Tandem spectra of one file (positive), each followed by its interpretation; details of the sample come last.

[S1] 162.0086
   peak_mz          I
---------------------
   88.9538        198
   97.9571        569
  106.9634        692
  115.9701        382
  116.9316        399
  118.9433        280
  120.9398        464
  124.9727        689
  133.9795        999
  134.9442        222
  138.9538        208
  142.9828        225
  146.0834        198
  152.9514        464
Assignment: Reads as inorganic or metal-containing ion. Confidence 0.65. It comes off at 1.8 min.

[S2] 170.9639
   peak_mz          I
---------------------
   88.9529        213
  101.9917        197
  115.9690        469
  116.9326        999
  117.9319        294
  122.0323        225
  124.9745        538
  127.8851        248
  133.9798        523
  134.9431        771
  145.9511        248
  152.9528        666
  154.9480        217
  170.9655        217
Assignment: Reads as inorganic or metal-containing ion. Confidence 0.65. It comes off at 1.8 min.

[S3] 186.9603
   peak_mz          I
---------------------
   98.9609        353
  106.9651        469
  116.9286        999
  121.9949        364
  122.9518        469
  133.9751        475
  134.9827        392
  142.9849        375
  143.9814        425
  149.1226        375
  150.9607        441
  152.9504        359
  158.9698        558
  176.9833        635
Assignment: Reads as inorganic or metal-containing ion. Confidence 0.65. It comes off at 1.8 min.

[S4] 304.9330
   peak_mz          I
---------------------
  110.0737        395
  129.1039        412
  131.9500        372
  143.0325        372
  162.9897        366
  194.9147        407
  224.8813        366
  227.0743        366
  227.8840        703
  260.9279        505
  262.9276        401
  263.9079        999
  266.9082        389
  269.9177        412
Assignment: Reads as inorganic or metal-containing ion. Confidence 0.65. It comes off at 1.8 min.

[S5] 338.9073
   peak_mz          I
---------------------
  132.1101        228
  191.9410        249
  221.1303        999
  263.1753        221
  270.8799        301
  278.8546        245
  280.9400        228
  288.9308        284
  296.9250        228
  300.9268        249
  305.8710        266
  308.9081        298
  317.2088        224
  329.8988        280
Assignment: Reads as inorganic or metal-containing ion. Confidence 0.65. It comes off at 1.8 min.

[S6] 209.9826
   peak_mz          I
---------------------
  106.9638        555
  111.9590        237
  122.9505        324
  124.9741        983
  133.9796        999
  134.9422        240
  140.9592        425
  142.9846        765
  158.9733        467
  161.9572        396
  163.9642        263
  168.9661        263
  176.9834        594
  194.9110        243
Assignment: Reads as inorganic or metal-containing ion. Confidence 0.65. It comes off at 1.8 min.

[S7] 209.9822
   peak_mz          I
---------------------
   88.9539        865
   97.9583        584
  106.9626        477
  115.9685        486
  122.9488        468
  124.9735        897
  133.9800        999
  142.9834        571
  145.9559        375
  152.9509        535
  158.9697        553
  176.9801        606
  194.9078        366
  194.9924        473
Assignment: Reads as inorganic or metal-containing ion. Confidence 0.65. It comes off at 1.8 min.

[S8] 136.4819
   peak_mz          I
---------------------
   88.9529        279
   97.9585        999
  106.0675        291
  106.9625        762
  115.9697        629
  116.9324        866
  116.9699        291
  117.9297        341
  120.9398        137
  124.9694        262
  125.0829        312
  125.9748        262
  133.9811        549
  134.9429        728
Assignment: Reads as inorganic or metal-containing ion. Confidence 0.80. It comes off at 1.8 min.

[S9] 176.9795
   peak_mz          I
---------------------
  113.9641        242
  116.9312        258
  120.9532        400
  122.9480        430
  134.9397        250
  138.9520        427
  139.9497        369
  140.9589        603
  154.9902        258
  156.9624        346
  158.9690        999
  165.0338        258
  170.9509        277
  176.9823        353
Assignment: Reads as inorganic or metal-containing ion. Confidence 0.65. It comes off at 1.9 min.

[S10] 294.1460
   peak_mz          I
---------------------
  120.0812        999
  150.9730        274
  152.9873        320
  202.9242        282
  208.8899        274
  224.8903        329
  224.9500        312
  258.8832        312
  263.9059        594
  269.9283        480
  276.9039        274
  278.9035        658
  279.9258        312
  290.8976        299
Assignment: Best ion formula, uncertain: C14H20N3O4+. A better scan would help confirm this. Much of the strong signal is not assigned to this ion. It comes off at 1.9 min.

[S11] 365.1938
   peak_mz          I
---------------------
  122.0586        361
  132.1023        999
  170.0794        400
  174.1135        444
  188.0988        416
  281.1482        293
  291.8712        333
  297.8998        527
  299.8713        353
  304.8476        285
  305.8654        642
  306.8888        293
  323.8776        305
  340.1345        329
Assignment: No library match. No confident formula. It comes off at 1.9 min.

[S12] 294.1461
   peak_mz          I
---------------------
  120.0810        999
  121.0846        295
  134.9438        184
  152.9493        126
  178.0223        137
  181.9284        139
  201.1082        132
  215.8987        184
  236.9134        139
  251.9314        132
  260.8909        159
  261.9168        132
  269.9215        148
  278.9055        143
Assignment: Best ion formula, uncertain: C14H20N3O4+. A better scan would help confirm this. Much of the strong signal is not assigned to this ion. It comes off at 1.9 min.

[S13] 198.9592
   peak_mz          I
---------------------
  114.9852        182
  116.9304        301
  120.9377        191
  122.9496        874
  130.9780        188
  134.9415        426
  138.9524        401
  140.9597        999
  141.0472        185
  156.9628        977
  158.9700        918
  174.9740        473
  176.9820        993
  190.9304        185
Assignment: Reads as inorganic or metal-containing ion. Confidence 0.80. It comes off at 1.9 min.

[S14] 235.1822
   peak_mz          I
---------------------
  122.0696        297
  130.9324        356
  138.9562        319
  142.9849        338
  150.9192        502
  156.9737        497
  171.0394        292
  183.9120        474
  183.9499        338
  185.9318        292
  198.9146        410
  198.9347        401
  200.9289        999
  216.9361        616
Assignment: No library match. No confident formula. It comes off at 1.9 min.

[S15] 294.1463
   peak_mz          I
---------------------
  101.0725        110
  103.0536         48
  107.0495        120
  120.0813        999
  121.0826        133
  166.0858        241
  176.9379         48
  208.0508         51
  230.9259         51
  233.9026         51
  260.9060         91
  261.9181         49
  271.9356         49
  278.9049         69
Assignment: C14H20N3O4+; most likely C14H19N3O4 as [M+H]+. No structure assigned. Confidence 0.82. It comes off at 2.0 min.
Ranked candidates for C14H19N3O4 [M+H]+: Ala-Gly-Phe, CC(N)C(=O)NCC(=O)NC(Cc1ccccc1)C(=O)O 0.14; NCC(=O)NCCC(=O)NC(Cc1ccccc1)C(=O)O 0.10; Gln-Phe, NC(=O)CCC(N)C(=O)NC(Cc1ccccc1)C(=O)O 0.08; Phe-Gly-Ala, CC(NC(=O)CNC(=O)C(N)Cc1ccccc1)C(=O)O 0.03; none of these 0.65
Fragment ions: 107.0495: C7H7O+; 120.0813: C8H10N+

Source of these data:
Organism: Homo sapiens
MS platform: maXis
Preparation in this study: Mucus samples analysed by UPLC-MS/MS on a maXis QTOF instrument.
Sample: material: sinus mucus
Dataset: CF sinusitis samples
MassIVE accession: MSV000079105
